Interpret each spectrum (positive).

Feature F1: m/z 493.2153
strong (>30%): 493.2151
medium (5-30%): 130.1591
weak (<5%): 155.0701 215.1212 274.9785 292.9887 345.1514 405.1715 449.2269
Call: Losses from the precursor: CO2 to 449.2269. C22H34N2NaO9+; most likely C22H34N2O9 as [M+Na]+. No structure assigned. Another ion of the same compound would help confirm this. Elutes at 3.0 min.

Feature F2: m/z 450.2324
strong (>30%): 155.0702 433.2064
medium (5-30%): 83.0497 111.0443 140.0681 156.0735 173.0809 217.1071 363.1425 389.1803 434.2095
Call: Losses from the precursor: NH3 to 433.2064. Fragment formulas: 433.2064 C20H33O10+, 217.1071 C10H17O5+. Likely 1,4,7,14,17,20-hexaoxacyclohexacosane-8,13,21,26-tetrone, O=C1CCCCC(=O)OCCOCCOC(=O)CCCCC(=O)OCCOCCO1 (C20H32O10, [M+NH4]+). Elutes at 2.9 min.
Structure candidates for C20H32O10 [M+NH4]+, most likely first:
  73% 1,4,7,14,17,20-hexaoxacyclohexacosane-8,13,21,26-tetrone, O=C1CCCCC(=O)OCCOCCOC(=O)CCCCC(=O)OCCOCCO1
  27% none of these

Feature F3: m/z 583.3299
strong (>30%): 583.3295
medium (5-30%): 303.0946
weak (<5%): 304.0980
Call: [M+Na]+ of C25H52O13; best candidate, uncertain: COCCOCCOCCOCCOCCOCCOCCOCCOCCOCCOCCOCCO. Another ion of the same compound would help confirm this. Elutes at 2.8 min.

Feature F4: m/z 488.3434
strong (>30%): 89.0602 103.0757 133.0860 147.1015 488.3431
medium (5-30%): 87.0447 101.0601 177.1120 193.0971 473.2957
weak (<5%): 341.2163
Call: C22H50NO10+; most likely C22H46O10 as [M+NH4]+. No structure assigned. This scan alone may not settle the call. Elutes at 2.9 min.
Structure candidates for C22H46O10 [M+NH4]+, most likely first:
  35% CCCOCCOCCOCCOCCOCCOCCOCCOCCOCCOC
  10% COCCOCCOCCOCCOCCOCCOCCOCCOCCOC(C)C
  55% none of these

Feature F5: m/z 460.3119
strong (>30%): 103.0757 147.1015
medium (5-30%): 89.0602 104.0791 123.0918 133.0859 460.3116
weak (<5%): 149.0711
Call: [M+NH4]+ of C20H42O10; best candidate, uncertain: COCCOCCOCCOCCOCCOCCOCCOCCOCCOC. Elutes at 3.0 min.
Structure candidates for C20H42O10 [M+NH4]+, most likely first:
  66% COCCOCCOCCOCCOCCOCCOCCOCCOCCOC
  34% none of these

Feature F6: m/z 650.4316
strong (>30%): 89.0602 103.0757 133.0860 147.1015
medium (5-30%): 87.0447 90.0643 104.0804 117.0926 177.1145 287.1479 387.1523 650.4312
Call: Fragment formulas: 147.1015 C7H15O3+, 103.0757 C5H11O2+, 89.0602 C4H9O2+, 87.0447 C4H7O2+. C29H64NO14+; most likely C29H60O14 as [M+NH4]+. No structure assigned. Elutes at 3.0 min.
Structure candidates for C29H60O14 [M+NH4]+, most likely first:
  30% CCOCCOCCOCCOCCOCCOCCOCCOCCOCCOCCOCCOCCOCCOC
  70% none of these

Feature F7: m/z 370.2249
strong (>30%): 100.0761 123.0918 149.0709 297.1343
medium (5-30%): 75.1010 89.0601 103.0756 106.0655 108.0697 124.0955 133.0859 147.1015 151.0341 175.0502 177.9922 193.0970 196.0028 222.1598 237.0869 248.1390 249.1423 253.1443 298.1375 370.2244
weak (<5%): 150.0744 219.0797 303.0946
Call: Main product ions: 297.1343 C16H17N4O2+, 248.1390 C13H18N3O2+, 149.0709 C8H9N2O+, 123.0918 C7H11N2+, 103.0756 C5H11O2+, 100.0761 C5H10NO+. C20H28N5O2+; most likely C20H27N5O2 as [M+H]+. No structure assigned. Elutes at 2.9 min.

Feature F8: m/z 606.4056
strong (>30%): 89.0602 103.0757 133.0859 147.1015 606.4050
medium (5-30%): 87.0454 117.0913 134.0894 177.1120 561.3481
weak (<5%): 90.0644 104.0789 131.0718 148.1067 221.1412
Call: Main product ions: 561.3481 C25H53O13+, 177.1120 C8H17O4+, 147.1015 C7H15O3+, 103.0757 C5H11O2+, 89.0602 C4H9O2+, 87.0454 C4H7O2+. C27H60NO13+; most likely C27H56O13 as [M+NH4]+. No structure assigned. Elutes at 2.8 min.
Structure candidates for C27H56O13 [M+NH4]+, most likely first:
  40% CCOCCOCCOCCOCCOCCOCCOCCOCCOCCOCCOCCOCCOC
  6% CCCOCCOCCOCCOCCOCCOCCOCCOCCOCCOCCOCCOCCO
  54% none of these

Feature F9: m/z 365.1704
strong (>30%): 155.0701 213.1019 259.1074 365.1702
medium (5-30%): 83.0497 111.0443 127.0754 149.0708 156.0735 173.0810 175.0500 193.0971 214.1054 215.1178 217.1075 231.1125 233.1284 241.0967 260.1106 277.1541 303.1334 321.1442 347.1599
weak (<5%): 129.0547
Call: Assigned ions: 259.1074 C14H15N2O3+, 213.1019 C13H13N2O+, 193.0971 C10H13N2O2+, 111.0443 C6H7O2+. C18H25N2O6+; most likely C18H24N2O6 as [M+H]+. No structure assigned. Elutes at 3.0 min.

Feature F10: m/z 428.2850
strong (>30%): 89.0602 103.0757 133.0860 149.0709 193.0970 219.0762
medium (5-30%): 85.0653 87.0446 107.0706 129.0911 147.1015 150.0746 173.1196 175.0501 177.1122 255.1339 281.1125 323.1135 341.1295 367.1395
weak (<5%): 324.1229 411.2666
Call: Main product ions: 107.0706 C4H11O3+, 103.0757 C5H11O2+, 89.0602 C4H9O2+, 87.0446 C4H7O2+. Tentative composition C19H42NO9+. Elutes at 3.0 min.

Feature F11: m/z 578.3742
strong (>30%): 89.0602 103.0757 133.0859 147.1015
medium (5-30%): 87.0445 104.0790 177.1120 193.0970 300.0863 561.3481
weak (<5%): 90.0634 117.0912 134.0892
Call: Fragments: 177.1120 C8H17O4+, 147.1015 C7H15O3+, 103.0757 C5H11O2+, 89.0602 C4H9O2+. Likely COCCOCCOCCOCCOCCOCCOCCOCCOCCOCCOCCOCCO (C25H52O13, [M+NH4]+). Class: Organooxygen compounds. Elutes at 2.8 min.
Structure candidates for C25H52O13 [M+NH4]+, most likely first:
  70% COCCOCCOCCOCCOCCOCCOCCOCCOCCOCCOCCOCCO
  30% none of these

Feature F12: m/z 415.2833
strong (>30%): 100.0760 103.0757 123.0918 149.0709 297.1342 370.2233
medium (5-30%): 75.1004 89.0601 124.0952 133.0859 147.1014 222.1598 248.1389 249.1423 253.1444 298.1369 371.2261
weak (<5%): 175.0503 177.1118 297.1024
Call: Losses from the precursor: C2H7N to 370.2233. Fragments with one fitting formula: 89.0601 C4H9O2+. Possible markers: 89.0601 (polyethylene glycol unit). No formula scored well. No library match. Elutes at 2.9 min.

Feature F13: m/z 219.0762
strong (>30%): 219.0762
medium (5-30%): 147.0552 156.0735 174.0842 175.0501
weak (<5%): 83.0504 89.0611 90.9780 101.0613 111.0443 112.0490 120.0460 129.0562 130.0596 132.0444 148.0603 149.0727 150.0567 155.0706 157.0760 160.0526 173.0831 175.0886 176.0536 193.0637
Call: Peaks explained: 175.0501 C9H7N2O2+, 147.0552 C8H7N2O+, 111.0443 C6H7O2+. Tentative composition C11H11N2O3+. Elutes at 2.9 min.

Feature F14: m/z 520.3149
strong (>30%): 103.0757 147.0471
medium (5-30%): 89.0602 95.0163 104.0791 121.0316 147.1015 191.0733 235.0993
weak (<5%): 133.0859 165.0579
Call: Tentative composition C22H50NO10S+. Elutes at 2.9 min.

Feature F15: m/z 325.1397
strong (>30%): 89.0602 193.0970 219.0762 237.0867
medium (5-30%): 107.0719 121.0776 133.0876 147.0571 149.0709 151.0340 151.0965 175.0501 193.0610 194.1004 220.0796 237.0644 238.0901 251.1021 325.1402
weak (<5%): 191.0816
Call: Losses from the precursor: C5H8O4 to 193.0970. Fragments with one fitting formula: 89.0602 C4H9O2+. Possible markers: 89.0602 (polyethylene glycol unit). Tentative formulas, best first: C15H21N2O6+ (95% of fragment height). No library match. Elutes at 2.9 min.

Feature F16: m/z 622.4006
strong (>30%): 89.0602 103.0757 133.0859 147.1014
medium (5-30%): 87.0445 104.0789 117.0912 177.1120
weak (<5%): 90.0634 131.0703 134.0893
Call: Peaks explained: 177.1120 C8H17O4+, 147.1014 C7H15O3+, 103.0757 C5H11O2+, 89.0602 C4H9O2+. [M+NH4]+ of C27H56O14; best candidate, uncertain: COCCOCCOCCOCCOCCOCCOCCOCCOCCOCCOCCOCCOCCO. Class: Organooxygen compounds. Elutes at 2.9 min.
Structure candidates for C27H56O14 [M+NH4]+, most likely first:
  65% COCCOCCOCCOCCOCCOCCOCCOCCOCCOCCOCCOCCOCCO
  35% none of these

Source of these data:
Species: Homo sapiens
Instrument: Q Exactive
Study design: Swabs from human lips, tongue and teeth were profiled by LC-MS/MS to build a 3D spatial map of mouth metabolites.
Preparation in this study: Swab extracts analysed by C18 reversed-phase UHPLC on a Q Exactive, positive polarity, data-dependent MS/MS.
Method: C18 RP-UHPLC, Q Exactive, positive mode
Material: mouth swab
Dataset: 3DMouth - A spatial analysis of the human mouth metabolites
